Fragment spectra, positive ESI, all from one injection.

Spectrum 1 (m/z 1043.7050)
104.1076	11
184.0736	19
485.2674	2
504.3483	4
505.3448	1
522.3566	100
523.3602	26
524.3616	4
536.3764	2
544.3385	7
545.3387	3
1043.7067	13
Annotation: Ion formula C52H105N2O14P2+; adduct and structure open. Some main peaks are unassigned, so the spectrum may be mixed. Observed at 7.2 min.

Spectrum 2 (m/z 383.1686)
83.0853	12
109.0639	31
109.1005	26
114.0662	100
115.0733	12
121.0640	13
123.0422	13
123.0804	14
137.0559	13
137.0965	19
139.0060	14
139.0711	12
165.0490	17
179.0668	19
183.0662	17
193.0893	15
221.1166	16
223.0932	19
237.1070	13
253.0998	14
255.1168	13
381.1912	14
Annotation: Neutral losses: C6H10O5 to 221.1166. Low-mass fragments fit 137.0965 C9H13O+, 123.0804 C8H11O+, 114.0662 C4H8N3O+, 109.1005 C8H13+, 83.0853 C6H11+. Observed at 7.5 min.

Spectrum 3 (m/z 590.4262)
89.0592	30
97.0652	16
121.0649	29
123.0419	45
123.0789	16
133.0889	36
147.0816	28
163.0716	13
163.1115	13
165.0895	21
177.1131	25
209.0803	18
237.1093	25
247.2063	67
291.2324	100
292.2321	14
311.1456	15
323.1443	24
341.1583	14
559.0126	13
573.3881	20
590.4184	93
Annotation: Low-mass fragments fit 121.0649 C8H9O+, 97.0652 C6H9O+, 89.0592 C4H9O2+. Observed at 7.6 min.

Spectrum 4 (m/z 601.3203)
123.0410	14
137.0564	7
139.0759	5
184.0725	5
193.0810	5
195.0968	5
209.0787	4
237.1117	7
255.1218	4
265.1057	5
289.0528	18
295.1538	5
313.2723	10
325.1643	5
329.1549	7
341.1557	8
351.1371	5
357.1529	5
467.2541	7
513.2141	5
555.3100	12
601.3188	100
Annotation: Low-mass fragments fit 139.0759 C8H11O2+. Observed at 7.8 min.

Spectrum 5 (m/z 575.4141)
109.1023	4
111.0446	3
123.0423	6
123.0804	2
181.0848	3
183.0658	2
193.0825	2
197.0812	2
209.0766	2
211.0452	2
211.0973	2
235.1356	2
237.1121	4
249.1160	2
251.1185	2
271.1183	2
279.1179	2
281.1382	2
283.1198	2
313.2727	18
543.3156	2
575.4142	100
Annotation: Low-mass fragments fit 123.0804 C8H11O+, 111.0446 C6H7O2+. Observed at 7.8 min.

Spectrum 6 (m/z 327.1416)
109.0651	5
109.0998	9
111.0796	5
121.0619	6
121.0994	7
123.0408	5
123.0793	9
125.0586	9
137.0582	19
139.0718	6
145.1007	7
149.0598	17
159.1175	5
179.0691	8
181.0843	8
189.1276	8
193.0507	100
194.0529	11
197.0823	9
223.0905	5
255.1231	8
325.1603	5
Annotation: Best ion formula, uncertain: C14H24NaO7+. The call may need more than this one scan. Some main peaks are unassigned, so the spectrum may be mixed. Observed at 8.0 min.

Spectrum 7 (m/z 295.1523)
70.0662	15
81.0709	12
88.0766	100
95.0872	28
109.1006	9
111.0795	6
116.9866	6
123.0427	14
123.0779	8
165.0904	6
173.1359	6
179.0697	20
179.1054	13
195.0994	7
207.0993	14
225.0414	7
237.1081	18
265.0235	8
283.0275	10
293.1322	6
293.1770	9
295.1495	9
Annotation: Low-mass fragments fit 109.1006 C8H13+. Observed at 8.2 min.

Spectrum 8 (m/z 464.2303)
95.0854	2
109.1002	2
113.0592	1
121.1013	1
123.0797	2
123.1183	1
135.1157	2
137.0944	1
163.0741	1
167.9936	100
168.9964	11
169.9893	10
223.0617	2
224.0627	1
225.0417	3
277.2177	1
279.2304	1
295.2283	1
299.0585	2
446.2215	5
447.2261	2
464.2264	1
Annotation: C25H38NO3S2+; most likely C25H37NO3S2 as [M+H]+. No structure assigned. Likely class: Benzothiazoles. Observed at 8.3 min.
Candidates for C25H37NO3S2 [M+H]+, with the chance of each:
O=C(O)CCCCCCCCCCCCCCCCC(=O)Sc1nc2ccccc2s1 (in silico): 17%
none of these: 83%
Assigned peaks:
167.9936 = C7H6NS2+
464.2264 = C25H38NO3S2+ (precursor)

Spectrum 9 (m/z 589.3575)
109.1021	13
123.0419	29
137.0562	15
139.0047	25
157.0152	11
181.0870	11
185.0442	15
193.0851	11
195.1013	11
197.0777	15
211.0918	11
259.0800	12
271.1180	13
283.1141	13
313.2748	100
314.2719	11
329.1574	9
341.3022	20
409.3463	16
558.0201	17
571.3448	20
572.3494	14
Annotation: Neutral losses: H2O to 571.3448. Observed at 8.3 min.

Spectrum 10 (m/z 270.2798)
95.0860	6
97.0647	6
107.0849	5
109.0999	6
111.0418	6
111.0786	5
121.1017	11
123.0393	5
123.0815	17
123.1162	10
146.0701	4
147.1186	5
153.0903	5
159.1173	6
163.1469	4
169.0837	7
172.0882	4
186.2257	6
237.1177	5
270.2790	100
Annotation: Best ion formula, uncertain: C17H36NO+. The call may need more than this one scan. Observed at 8.8 min.

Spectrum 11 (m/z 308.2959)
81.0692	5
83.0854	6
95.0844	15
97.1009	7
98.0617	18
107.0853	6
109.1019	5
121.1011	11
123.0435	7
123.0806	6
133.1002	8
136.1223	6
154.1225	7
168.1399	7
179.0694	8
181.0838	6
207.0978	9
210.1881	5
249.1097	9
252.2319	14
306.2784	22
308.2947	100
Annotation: Best ion formula, uncertain: C20H38NO+. Another ion of the same compound would help confirm this. Observed at 8.9 min.

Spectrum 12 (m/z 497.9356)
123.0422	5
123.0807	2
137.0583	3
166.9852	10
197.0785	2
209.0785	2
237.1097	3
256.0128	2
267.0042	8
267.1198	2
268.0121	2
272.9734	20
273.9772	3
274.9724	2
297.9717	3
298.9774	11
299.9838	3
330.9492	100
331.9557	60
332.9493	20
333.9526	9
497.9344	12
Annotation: Reads as inorganic or metal-containing ion. This scan alone may not settle the call. Observed at 8.9 min.

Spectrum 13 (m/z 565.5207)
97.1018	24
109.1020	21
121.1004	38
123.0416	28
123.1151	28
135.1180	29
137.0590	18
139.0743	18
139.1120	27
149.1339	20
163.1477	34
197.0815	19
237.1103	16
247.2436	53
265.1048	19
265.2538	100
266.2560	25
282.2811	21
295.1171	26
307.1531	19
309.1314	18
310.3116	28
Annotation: Best ion formula, uncertain: C36H69O4+. Observed at 8.9 min.

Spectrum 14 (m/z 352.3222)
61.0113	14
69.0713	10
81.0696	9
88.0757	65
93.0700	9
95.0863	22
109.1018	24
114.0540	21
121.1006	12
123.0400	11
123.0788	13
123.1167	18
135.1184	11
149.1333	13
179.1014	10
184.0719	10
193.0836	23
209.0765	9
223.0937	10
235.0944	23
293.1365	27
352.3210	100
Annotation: Low-mass fragments fit 123.1167 C9H15+, 121.1006 C9H13+, 109.1018 C8H13+, 95.0863 C7H11+, 93.0700 C7H9+, 88.0757 C4H10NO+, 81.0696 C6H9+. Observed at 9.0 min.

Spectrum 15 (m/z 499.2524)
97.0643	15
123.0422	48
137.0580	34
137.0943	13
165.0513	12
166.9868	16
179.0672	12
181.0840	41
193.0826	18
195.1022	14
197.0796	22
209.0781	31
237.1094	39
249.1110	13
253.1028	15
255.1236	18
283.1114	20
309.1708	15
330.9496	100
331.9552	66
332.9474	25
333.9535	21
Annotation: No confident match or formula. Observed at 9.0 min.

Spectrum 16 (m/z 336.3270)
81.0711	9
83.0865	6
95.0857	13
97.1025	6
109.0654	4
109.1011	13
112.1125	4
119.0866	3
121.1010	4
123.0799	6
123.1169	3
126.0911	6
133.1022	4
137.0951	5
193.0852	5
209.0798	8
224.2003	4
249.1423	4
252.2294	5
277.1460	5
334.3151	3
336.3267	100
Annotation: Best ion formula, uncertain: C22H42NO+. Observed at 9.2 min.

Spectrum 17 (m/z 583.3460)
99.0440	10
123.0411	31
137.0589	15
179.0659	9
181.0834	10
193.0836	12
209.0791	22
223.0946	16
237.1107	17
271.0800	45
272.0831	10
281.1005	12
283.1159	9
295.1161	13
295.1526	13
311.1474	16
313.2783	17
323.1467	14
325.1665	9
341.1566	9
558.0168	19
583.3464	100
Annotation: Low-mass fragments fit 99.0440 C5H7O2+. Observed at 9.2 min.

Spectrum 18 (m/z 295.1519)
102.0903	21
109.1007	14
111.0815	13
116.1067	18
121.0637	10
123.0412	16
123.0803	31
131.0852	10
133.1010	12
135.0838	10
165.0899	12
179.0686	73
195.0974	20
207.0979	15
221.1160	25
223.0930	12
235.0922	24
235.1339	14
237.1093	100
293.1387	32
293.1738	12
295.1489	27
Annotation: Low-mass fragments fit 133.1010 C10H13+, 131.0852 C10H11+, 123.0803 C8H11O+, 109.1007 C8H13+. Observed at 9.3 min.

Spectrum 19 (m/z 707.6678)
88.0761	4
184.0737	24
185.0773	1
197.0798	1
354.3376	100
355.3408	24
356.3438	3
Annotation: Possibly a dimer of the ion at 354.3376. Ranked ion formulas (unconfirmed): C44H87N2O4+ (score 0.23, explains 77%). Observed at 9.5 min.

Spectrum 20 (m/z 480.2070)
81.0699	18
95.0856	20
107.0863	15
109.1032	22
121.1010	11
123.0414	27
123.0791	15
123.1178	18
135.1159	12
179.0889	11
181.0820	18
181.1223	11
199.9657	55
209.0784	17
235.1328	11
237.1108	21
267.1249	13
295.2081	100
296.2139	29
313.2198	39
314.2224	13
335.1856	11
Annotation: Low-mass fragments fit 121.1010 C9H13+, 95.0856 C7H11+, 81.0699 C6H9+. Observed at 9.6 min.

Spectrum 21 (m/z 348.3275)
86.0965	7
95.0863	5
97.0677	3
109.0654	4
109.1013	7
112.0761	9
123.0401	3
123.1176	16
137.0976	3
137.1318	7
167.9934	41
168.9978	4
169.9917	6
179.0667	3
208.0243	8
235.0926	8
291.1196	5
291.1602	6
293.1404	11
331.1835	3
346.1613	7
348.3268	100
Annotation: Low-mass fragments fit 137.1318 C10H17+, 112.0761 C6H10NO+, 109.1013 C8H13+, 109.0654 C7H9O+, 86.0965 C5H12N+. Observed at 9.6 min.

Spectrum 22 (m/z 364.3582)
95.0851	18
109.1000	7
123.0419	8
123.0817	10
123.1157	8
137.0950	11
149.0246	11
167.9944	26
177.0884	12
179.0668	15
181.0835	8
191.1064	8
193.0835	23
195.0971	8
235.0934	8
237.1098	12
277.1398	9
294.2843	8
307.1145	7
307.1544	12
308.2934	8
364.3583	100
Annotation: Low-mass fragments fit 95.0851 C7H11+. Observed at 9.7 min.

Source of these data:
Source given for the study: food metagenome
Acquired on: maXis
Preparation in this study: Ethanol extraction; C18 reversed-phase UHPLC; Bruker maXis Impact QTOF, positive polarity, LC-MS and LC-MS/MS.
Food: Baked arepas filled with canned jam (diablito) and mayonesse
Material: food
Method: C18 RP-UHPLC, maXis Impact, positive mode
Extract: ethanol
Setting: Amazon food
Project: UrbanizationGradient Foods
